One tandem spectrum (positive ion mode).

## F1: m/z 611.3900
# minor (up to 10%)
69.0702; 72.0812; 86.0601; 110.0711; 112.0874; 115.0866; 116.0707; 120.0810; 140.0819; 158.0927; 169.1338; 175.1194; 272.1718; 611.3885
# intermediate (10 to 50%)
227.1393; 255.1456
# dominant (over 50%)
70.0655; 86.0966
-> Ion formula probably C28H51N8O7+. (p = 0.59). Observed at 5.5 min.
Fragment ions: 611.3885 precursor; 272.1718 C11H22N5O3+; 255.1456 C11H19N4O3+; 227.1393 C11H19N2O3+; 175.1194 C6H15N4O2+; 158.0927 C6H12N3O2+; 140.0819 C6H10N3O+; 116.0707 C5H10NO2+; 86.0966 C5H12N+; 72.0812 C4H10N+; 70.0655 C4H8N+

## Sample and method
Organism: Bacteroides thetaiotaomicron
MS platform: Q Exactive
Preparation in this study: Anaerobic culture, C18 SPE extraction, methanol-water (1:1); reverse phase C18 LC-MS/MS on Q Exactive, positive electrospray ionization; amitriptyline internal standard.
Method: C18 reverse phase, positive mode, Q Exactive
Extract: C18 SPE, methanol-water (1:1)
Time: 72 h
Medium: PSB
Treatment: Onions extract
Strain: VPI-5482
Project: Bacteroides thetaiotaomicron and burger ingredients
